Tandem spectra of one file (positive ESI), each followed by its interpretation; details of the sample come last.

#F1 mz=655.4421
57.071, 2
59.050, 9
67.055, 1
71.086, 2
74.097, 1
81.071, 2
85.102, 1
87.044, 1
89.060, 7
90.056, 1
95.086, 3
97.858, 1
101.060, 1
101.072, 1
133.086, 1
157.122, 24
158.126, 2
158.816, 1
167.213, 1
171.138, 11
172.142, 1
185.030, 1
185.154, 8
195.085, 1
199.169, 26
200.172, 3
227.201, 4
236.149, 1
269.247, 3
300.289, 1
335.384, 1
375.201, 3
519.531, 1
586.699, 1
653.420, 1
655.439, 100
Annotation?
Likely formula C34H64O10 ([M+Na]+, ion C34H64NaO10+). Likely class: Fatty Acyls. Another ion of the same compound would help confirm this. (p = 0.85). tR 1157 s.
Assigned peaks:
655.439 = precursor
375.201 = C16H32NaO8+
227.201 = C14H27O2+
199.169 = C12H23O2+
185.154 = C11H21O2+
171.138 = C10H19O2+
157.122 = C9H17O2+
95.086 = C7H11+
87.044 = C4H7O2+
85.102 = C6H13+
81.071 = C6H9+
71.086 = C5H11+
59.050 = C3H7O+
57.071 = C4H9+

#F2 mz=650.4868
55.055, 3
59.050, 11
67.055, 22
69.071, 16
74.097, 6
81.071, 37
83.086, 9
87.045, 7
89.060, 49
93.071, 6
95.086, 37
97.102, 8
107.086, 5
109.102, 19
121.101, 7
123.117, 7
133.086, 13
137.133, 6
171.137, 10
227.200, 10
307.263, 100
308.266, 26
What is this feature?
Likely formula C34H64O10 ([M+NH4]+, ion C34H68NO10+). Likely class: Fatty Acyls. (p = 0.89). tR 1156 s.
Candidates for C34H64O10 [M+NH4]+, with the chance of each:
CCCCCC=CCC=CCCCCCCCC(=O)OCCOCCOCCOCCOCCOCCOCCOCCO (in silico) 19%
other 81%
Assigned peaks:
307.263 = C20H35O2+
227.200 = C14H27O2+
137.133 = C10H17+
123.117 = C9H15+
121.101 = C9H13+
109.102 = C8H13+
107.086 = C8H11+
97.102 = C7H13+
95.086 = C7H11+
93.071 = C7H9+
87.045 = C4H7O2+
83.086 = C6H11+
81.071 = C6H9+
69.071 = C5H9+
67.055 = C5H7+
59.050 = C3H7O+

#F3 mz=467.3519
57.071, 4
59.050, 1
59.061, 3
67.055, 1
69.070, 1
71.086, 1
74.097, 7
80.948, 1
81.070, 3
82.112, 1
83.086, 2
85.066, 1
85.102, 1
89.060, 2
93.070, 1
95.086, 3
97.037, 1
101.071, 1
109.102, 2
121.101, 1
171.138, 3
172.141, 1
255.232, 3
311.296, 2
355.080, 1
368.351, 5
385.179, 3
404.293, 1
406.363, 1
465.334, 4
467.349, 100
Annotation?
Small ions: 121.101 C9H13+, 109.102 C8H13+, 101.071 C4H9N2O+, 95.086 C7H11+, 93.070 C7H9+, 89.060 C4H9O2+, 85.102 C6H13+, 85.066 C5H9O+, 83.086 C6H11+, 81.070 C6H9+, 74.097 C4H12N+, 71.086 C5H11+, 69.070 C5H9+, 67.055 C5H7+, 59.061 C2H7N2+, 59.050 C3H7O+, 57.071 C4H9+. Commonly read as 89.060 (polyethylene glycol unit), though other structures fit. tR 1149 s.

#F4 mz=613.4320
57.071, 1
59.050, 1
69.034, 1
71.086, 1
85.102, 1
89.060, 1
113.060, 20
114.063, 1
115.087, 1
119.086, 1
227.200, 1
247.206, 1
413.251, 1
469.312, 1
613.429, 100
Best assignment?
[M+Na]+ of C32H62O9; a weak lead is CCCCCCCCCCCC(=O)OCCOCCOCCOCCOCCOCCOC(=O)CCCCCCC or something close to it. Another ion of the same compound would help confirm this. (p = 0.56). tR 1151 s.
Assigned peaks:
613.429 = precursor
413.251 = C20H38NaO7+
227.200 = C14H27O2+
119.086 = C9H11+
113.060 = C6H9O2+
71.086 = C5H11+
69.034 = C4H5O+

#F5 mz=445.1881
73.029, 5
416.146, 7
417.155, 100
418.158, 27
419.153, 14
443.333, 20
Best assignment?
Formula candidates: C24H29O8+ (47% of fragment height). tR 1159 s.

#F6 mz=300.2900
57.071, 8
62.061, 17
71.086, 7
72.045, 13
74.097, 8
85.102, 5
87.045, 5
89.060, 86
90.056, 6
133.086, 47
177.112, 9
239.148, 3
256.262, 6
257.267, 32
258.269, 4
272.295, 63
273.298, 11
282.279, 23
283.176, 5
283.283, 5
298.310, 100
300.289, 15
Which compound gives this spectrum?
Composition C18H38NO2+; not identified further. (p = 0.95). tR 1155 s.
Candidates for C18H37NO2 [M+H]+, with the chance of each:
3-dehydro-sphinganine, CCCCCCCCCCCCCCCC(=O)C(N)CO 14%
3-hydroxy-N-pentadecylpropanamide, CCCCCCCCCCCCCCCNC(=O)CCO 7%
Palmitoylethanolamide, CCCCCCCCCCCCCCCC(=O)NCCO 5%
other 74%
Assigned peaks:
300.289 = precursor
282.279 = C18H36NO+ (loss of H2O)
272.295 = C17H38NO+ (loss of CO)
90.056 = C3H8NO2+
87.045 = C4H7O2+
85.102 = C6H13+
74.097 = C4H12N+
72.045 = C3H6NO+
71.086 = C5H11+
62.061 = C2H8NO+
57.071 = C4H9+

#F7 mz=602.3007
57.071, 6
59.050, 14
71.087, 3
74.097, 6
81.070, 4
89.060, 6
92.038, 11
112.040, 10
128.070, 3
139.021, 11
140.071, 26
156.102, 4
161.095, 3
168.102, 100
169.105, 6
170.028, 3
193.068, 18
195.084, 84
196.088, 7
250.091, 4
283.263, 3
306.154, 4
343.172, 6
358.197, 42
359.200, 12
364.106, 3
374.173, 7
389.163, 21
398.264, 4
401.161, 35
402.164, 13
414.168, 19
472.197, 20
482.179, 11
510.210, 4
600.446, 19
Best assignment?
Small ions: 112.040 C5H6NO2+, 89.060 C4H9O2+, 74.097 C4H12N+, 59.050 C3H7O+, 57.071 C4H9+. tR 1159 s.

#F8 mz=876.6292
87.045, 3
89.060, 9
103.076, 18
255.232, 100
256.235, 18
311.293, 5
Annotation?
Small ions: 103.076 C5H11O2+, 89.060 C4H9O2+. tR 1155 s.

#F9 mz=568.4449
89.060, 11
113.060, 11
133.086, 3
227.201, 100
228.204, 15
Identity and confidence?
[M+NH4]+ of C29H58O9; a weak lead is CCCCCCCCCCCC(=O)OCCOCCOCCOCCOCCOCCOCCOC(C)C or something close to it. (p = 0.51). tR 1154 s.
Candidates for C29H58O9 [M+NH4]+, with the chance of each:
CCCCCCCCCCCC(=O)OCCOCCOCCOCCOCCOCCOCCOC(C)C 34%
other 66%
Assigned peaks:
227.201 = C14H27O2+
113.060 = C6H9O2+
89.060 = C4H9O2+

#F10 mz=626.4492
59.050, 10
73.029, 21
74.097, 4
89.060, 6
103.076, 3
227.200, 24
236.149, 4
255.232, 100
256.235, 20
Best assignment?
Best ion formula, uncertain: C31H64NO11+. (p = 0.50). tR 1159 s.
Candidates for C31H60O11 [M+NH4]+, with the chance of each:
CCCCCCCCCCCCCC(=O)OCCOCCOCCOCCOCCOCCOCCOCCC(=O)O (in silico) 9%
CCCCCCCCCCCCCC(=O)OCCOCCOCCOCCOCCOCCOCCOCC(=O)OC (in silico) 3%
other 88%
Assigned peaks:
255.232 = C16H31O2+
227.200 = C14H27O2+
89.060 = C4H9O2+
73.029 = C3H5O2+
59.050 = C3H7O+

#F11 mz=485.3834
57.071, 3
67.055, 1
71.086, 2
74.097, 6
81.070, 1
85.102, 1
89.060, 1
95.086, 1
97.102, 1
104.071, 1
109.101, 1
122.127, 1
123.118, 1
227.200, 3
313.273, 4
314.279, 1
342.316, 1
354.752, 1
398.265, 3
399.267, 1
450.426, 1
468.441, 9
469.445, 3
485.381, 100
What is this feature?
Small ions: 123.118 C9H15+, 109.101 C8H13+, 104.071 C4H10NO2+, 97.102 C7H13+, 95.086 C7H11+, 89.060 C4H9O2+, 85.102 C6H13+, 81.070 C6H9+, 74.097 C4H12N+, 71.086 C5H11+, 67.055 C5H7+, 57.071 C4H9+. Commonly read as 89.060 (polyethylene glycol unit), though other structures fit. tR 1157 s.

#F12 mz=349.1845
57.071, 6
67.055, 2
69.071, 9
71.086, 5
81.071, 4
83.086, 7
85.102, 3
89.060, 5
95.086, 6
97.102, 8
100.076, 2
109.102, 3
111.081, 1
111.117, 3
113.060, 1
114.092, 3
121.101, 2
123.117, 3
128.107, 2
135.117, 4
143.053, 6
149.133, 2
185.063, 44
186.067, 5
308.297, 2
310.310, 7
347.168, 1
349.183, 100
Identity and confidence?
Small ions: 149.133 C11H17+, 135.117 C10H15+, 123.117 C9H15+, 121.101 C9H13+, 111.117 C8H15+, 109.102 C8H13+, 100.076 C5H10NO+, 97.102 C7H13+, 95.086 C7H11+, 89.060 C4H9O2+, 85.102 C6H13+, 83.086 C6H11+, 81.071 C6H9+, 71.086 C5H11+, 69.071 C5H9+, 57.071 C4H9+. tR 1155 s.

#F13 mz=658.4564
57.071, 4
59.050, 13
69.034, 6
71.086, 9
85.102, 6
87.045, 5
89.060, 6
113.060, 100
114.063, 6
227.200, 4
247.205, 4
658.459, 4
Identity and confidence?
Small ions: 113.060 C6H9O2+, 89.060 C4H9O2+, 87.045 C4H7O2+, 85.102 C6H13+, 71.086 C5H11+, 69.034 C4H5O+, 59.050 C3H7O+. tR 1152 s.

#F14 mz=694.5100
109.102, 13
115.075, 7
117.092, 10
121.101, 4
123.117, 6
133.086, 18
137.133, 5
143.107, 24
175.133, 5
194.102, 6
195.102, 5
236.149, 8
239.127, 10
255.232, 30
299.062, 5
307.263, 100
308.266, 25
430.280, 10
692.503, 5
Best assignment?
Small ions: 137.133 C10H17+, 123.117 C9H15+, 117.092 C6H13O2+, 109.102 C8H13+. tR 1154 s.

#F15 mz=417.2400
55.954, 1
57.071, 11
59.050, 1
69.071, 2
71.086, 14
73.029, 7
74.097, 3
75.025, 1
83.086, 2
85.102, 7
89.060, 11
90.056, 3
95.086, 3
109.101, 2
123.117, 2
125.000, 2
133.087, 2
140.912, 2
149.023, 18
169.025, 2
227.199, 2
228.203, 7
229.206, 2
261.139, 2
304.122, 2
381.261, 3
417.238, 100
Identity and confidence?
Small ions: 123.117 C9H15+, 109.101 C8H13+, 95.086 C7H11+, 90.056 C3H8NO2+, 89.060 C4H9O2+, 85.102 C6H13+, 83.086 C6H11+, 74.097 C4H12N+, 73.029 C3H5O2+, 71.086 C5H11+, 69.071 C5H9+, 59.050 C3H7O+, 57.071 C4H9+. Commonly read as 89.060 (polyethylene glycol unit), though other structures fit. Formula candidates: C23H33N2O5+ (79% of fragment height). tR 1143 s.

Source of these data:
Organism or sample type: Theonella swinhoei
Mass spectrometer: Q Exactive
Sample: strain: yellow chemotype
Title: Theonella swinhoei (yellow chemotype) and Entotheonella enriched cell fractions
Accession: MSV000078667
